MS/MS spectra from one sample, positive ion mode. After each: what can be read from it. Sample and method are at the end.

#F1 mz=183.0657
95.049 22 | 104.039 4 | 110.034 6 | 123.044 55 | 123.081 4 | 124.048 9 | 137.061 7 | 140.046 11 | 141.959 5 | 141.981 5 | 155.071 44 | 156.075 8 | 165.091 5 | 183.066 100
C9H11O4+; most likely C9H10O4 as [M+H]+. No structure assigned. This scan alone may not settle the call. Estimated probability 0.86. It comes off at 2.7 min.
Chance of each structure for C9H10O4 [M+H]+: Syringaldehyde, COc1cc(C=O)cc(OC)c1O 0.21; 2-hydroxy-4,6-dimethoxybenzaldehyde, COc1cc(O)c(C=O)c(OC)c1 0.07; none of these 0.72
Peak formulas, by exact mass: 95.049 C6H7O+ (C3H4O3 lost); 123.044 C7H7O2+ (C2H4O2 lost); 137.061 C8H9O2+ (CH2O2 lost); 155.071 C8H11O3+ (CO lost); 183.066 C9H11O4+ (precursor)

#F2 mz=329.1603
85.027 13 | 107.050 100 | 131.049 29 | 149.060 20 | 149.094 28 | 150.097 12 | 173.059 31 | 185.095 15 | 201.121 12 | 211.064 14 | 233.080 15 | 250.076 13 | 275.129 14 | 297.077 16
Tentative composition C16H25O7+. Estimated probability 0.66. It comes off at 2.7 min.
Chance of each structure for C16H24O7 [M+H]+: Rhododendrin, CC(CCc1ccc(O)cc1)OC1OC(CO)C(O)C(O)C1O 0.31; CC(O)CCc1ccc(OC2OC(CO)C(O)C(O)C2O)cc1 0.05; none of these 0.64
Peak formulas, by exact mass: 85.027 C4H5O2+; 107.050 C7H7O+; 131.049 C9H7O+; 149.060 C9H9O2+; 173.059 C11H9O2+; 185.095 C13H13O+; 233.080 C13H13O4+ (C3H12O3 lost); 275.129 C16H19O4+ (3 H2O lost)

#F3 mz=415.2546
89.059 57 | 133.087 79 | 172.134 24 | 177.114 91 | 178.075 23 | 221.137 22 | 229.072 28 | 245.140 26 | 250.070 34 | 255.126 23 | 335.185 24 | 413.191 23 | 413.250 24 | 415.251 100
Tentative composition C18H39O10+. This scan alone may not settle the call. Much of the strong signal is not assigned to this ion. It comes off at 2.7 min.

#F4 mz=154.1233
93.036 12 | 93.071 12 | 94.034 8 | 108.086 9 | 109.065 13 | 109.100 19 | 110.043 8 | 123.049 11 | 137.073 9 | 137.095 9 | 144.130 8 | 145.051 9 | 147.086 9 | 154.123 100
Ion formula C9H16NO+; adduct and structure open. It comes off at 2.7 min.

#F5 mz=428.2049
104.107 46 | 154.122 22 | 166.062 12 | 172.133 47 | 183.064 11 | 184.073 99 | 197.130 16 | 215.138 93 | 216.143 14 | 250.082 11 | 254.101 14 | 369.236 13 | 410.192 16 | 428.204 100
Mass differences fit H2O to 410.192. Fragments with one fitting formula: 104.107 C5H14NO+. Candidate ion formulas, none certain: C19H30N3O8+, score 0.26. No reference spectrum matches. It comes off at 2.7 min.

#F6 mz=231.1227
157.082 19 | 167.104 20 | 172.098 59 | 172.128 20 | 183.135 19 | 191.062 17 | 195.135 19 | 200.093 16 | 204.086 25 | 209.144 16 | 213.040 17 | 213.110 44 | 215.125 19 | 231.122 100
Tentative composition C11H19O5+. This scan alone may not settle the call. Much of the strong signal is not assigned to this ion. It comes off at 2.7 min.

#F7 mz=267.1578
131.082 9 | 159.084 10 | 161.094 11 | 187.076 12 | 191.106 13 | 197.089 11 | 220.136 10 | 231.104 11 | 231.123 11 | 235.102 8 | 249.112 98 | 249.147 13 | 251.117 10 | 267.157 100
Tentative composition C13H24NaO4+. Another ion of the same compound would help confirm this. It comes off at 2.7 min.

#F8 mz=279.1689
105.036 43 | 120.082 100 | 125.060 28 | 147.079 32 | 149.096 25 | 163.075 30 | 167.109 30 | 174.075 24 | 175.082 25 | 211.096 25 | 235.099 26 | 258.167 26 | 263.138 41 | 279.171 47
Ion formula C15H23N2O3+; adduct and structure open. This scan alone may not settle the call. Much of the strong signal is not assigned to this ion. It comes off at 2.8 min.

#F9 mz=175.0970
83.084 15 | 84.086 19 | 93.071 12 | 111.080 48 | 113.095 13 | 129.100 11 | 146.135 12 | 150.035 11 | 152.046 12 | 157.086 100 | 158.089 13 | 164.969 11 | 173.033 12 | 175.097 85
C8H15O4+; most likely C8H14O4 as [M+H]+. No structure assigned. Estimated probability 0.80. It comes off at 2.8 min.
Peak formulas, by exact mass: 83.084 C6H11+ (C2H4O4 lost); 93.071 C7H9+ (CH6O4 lost); 111.080 C7H11O+ (CH2O2 + H2O lost); 113.095 C7H13O+ (CH2O3 lost); 157.086 C8H13O3+ (H2O lost); 175.097 C8H15O4+ (precursor)

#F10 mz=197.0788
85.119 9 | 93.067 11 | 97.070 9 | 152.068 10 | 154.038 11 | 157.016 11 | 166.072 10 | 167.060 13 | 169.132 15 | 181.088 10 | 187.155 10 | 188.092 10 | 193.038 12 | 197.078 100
Ion formula C8H14NaO4+; adduct and structure open. Another ion of the same compound would help confirm this. It comes off at 2.8 min.

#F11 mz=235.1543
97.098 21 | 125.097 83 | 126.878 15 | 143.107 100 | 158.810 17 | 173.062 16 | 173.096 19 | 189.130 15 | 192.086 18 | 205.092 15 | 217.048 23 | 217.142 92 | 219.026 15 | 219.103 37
Tentative composition C11H23O5+. Much of the strong signal is not assigned to this ion. It comes off at 2.8 min.

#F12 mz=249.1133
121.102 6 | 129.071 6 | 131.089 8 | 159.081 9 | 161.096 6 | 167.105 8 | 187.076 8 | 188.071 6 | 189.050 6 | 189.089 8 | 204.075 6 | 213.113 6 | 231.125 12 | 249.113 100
Tentative composition C14H17O4+. It comes off at 2.8 min.

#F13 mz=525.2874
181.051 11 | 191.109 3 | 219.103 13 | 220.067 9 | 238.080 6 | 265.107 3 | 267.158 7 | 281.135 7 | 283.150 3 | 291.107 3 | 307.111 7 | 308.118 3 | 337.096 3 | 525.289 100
Tentative composition C22H46NaO12+. Another ion of the same compound would help confirm this. It comes off at 2.8 min.

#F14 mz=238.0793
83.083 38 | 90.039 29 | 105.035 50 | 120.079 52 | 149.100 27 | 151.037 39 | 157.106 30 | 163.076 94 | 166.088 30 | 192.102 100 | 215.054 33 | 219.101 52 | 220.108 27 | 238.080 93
Formula: undetermined. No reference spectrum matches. It comes off at 2.8 min.

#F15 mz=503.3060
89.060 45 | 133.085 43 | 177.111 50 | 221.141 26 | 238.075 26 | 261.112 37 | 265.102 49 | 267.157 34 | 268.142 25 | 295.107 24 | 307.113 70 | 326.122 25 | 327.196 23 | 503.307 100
Ion formula C22H47O12+; adduct and structure open. This scan alone may not settle the call. Much of the strong signal is not assigned to this ion. It comes off at 2.9 min.

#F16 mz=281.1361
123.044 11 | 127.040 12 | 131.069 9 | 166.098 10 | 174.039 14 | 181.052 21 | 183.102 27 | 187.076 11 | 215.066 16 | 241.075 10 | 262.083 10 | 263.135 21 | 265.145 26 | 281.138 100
Tentative composition C15H21O5+. This scan alone may not settle the call. It comes off at 2.9 min.

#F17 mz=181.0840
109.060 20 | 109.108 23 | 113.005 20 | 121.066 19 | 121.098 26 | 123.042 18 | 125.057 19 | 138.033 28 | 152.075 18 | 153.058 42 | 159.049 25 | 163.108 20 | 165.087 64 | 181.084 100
Tentative composition C8H14NaO3+. It comes off at 2.9 min.

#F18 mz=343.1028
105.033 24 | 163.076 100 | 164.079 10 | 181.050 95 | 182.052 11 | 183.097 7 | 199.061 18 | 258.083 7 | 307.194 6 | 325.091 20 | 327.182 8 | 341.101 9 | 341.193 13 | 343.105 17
Tentative composition C15H19O9+. This scan alone may not settle the call. Estimated probability 0.70. It comes off at 2.9 min.
Peak formulas, by exact mass: 105.033 C7H5O+; 163.076 C10H11O2+; 181.050 C9H9O4+; 199.061 C9H11O5+; 325.091 C15H17O8+ (H2O lost); 343.105 C15H19O9+ (precursor)

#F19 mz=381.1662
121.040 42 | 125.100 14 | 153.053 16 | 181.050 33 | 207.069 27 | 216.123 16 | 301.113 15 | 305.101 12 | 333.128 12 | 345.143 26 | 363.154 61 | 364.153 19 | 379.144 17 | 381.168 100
Mass differences fit H2O to 363.154, 2 H2O to 345.143. Formula: undetermined. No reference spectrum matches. It comes off at 2.9 min.

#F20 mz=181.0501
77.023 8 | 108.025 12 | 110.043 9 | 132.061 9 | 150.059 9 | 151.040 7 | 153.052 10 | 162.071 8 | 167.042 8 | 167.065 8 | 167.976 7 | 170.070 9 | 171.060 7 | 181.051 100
Tentative composition C9H9O4+. This scan alone may not settle the call. It comes off at 2.9 min.

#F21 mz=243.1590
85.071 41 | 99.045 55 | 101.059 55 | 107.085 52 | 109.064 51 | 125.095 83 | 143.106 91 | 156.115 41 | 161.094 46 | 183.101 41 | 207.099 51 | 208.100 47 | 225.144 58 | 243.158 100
Tentative composition C13H23O4+. Much of the strong signal is not assigned to this ion. It comes off at 2.9 min.

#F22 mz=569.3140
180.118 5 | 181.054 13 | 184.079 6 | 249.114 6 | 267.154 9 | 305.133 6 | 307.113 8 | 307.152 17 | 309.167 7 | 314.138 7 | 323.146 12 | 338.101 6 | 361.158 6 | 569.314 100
Tentative composition C24H50NaO13+. Another ion of the same compound would help confirm this. It comes off at 3.0 min.

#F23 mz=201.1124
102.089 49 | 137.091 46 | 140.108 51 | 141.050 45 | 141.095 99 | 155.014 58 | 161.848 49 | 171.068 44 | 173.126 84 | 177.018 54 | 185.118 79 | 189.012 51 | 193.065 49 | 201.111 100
Ion formula C10H17O4+; adduct and structure open. This scan alone may not settle the call. Much of the strong signal is not assigned to this ion. It comes off at 3.0 min.

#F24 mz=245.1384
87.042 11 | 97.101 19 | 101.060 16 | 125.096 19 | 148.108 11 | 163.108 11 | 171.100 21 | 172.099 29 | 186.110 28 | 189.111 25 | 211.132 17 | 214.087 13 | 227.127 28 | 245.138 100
Tentative composition C12H21O5+. This scan alone may not settle the call. It comes off at 3.0 min.

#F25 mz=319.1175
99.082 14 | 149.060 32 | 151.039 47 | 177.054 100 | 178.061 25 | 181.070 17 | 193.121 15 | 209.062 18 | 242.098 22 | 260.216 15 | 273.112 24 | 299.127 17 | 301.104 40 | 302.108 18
Tentative composition C17H19O6+. It comes off at 3.0 min.

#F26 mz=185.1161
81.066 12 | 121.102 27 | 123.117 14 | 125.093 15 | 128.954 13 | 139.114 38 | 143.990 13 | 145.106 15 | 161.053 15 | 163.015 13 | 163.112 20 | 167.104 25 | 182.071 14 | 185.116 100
Tentative composition C10H17O3+. Much of the strong signal is not assigned to this ion. It comes off at 3.0 min.

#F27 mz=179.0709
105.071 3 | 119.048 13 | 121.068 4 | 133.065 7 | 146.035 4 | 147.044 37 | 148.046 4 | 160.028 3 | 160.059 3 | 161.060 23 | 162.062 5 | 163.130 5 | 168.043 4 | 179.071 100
[M+H]+ of C10H10O3; a weak lead is Coniferyl aldehyde, COc1cc(C=CC=O)ccc1O or something close to it. Estimated probability 0.57. It comes off at 3.1 min.
Chance of each structure for C10H10O3 [M+H]+: 3-(3-hydroxy-4-methoxyphenyl)prop-2-enal, COc1ccc(C=CC=O)cc1O 0.11; Coniferyl aldehyde, COc1cc(C=CC=O)ccc1O 0.09; 5-hydroxy-3-methoxy-2,3-dihydroinden-1-one, COC1CC(=O)c2ccc(O)cc21 0.04; none of these 0.76
Peak formulas, by exact mass: 105.071 C8H9+ (C2H2O3 lost); 119.048 C8H7O+ (C2H4O2 lost); 133.065 C9H9O+ (CH2O2 lost); 147.044 C9H7O2+ (CH4O lost); 161.060 C10H9O2+ (H2O lost); 179.071 C10H11O3+ (precursor)

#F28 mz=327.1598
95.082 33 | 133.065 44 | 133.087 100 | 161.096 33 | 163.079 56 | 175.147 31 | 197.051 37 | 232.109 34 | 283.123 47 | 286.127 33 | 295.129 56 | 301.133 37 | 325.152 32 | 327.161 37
Tentative composition C20H23O4+. Much of the strong signal is not assigned to this ion. It comes off at 3.1 min.

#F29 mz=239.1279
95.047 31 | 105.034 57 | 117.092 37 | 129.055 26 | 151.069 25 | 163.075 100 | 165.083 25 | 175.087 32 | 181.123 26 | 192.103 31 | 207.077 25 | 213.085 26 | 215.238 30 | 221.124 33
Tentative composition C13H19O4+. Much of the strong signal is not assigned to this ion. It comes off at 3.1 min.

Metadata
Organism: Homo sapiens
Instrument: maXis (Bruker Daltonics maXis series)
Preparation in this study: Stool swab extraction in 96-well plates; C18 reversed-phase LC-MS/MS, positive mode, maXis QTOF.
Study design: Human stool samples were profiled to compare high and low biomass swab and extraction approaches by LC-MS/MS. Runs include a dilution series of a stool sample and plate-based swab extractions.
Material: human stool
Study: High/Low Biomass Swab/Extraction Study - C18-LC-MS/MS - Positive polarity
